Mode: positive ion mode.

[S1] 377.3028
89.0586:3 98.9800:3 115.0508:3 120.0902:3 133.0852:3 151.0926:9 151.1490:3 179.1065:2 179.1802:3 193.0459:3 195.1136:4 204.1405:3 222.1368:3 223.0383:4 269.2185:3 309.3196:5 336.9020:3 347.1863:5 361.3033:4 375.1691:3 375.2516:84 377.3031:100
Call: Ion formula probably C24H41O3+. A better scan would help confirm this. It comes off at 465 s.

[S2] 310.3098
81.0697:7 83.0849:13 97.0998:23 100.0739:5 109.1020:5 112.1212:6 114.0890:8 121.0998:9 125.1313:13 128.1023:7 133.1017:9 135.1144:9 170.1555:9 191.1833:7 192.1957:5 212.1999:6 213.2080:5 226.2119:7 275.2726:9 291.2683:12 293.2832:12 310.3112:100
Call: Mass differences fit H2O + NH3 to 275.2726. Fragments with one fitting formula: 125.1313 C9H17+, 83.0849 C6H11+, 81.0697 C6H9+. It comes off at 473 s.

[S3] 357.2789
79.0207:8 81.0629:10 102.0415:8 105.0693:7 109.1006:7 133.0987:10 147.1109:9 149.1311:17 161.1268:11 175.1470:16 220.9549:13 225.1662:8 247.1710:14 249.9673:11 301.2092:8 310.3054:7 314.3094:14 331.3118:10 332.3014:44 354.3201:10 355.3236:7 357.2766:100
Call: The ion is C24H37O2+. A better scan would help confirm this. It comes off at 474 s.

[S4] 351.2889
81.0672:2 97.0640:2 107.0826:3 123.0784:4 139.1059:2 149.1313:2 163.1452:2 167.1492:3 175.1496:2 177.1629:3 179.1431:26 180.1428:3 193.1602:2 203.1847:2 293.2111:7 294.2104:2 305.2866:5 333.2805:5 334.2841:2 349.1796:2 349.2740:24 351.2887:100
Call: Ion formula probably C22H39O3+. It comes off at 474 s.

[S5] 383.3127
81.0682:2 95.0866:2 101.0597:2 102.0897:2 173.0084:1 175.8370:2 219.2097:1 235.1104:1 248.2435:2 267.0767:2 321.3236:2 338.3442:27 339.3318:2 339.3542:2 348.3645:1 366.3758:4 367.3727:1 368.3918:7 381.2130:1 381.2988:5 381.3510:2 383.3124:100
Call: Ion formula probably C21H44NaO4+. Another ion of the same compound would help confirm this. It comes off at 464 s.

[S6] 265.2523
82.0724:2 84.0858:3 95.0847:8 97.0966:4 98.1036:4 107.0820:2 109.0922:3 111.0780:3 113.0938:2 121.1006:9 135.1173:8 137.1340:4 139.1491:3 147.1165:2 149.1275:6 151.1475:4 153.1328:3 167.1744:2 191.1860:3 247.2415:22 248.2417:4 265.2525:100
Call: The ion is C18H33O+. It comes off at 466 s.

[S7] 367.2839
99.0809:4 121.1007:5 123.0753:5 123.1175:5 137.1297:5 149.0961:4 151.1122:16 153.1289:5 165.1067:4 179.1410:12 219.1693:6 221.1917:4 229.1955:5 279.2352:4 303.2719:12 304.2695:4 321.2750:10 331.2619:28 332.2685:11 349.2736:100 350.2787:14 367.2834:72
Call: C22H39O4+; most likely C22H38O4 as [M+H]+. No structure assigned. It comes off at 476 s.

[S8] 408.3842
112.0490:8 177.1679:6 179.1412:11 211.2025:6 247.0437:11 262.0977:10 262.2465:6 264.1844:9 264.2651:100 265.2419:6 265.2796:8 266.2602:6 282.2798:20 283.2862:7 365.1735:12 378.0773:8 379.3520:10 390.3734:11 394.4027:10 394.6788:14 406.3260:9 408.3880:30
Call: The ion is C26H50NO2+. A better scan would help confirm this. Some main peaks are unassigned, so the spectrum may be mixed. It comes off at 472 s.

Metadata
Organism: Homo sapiens
Mass spectrometer: maXis
Study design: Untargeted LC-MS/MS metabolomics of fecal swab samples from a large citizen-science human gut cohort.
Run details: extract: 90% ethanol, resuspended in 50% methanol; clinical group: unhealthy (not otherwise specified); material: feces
Project: AmericanGut3K dataset
Keywords: Fecal
Repository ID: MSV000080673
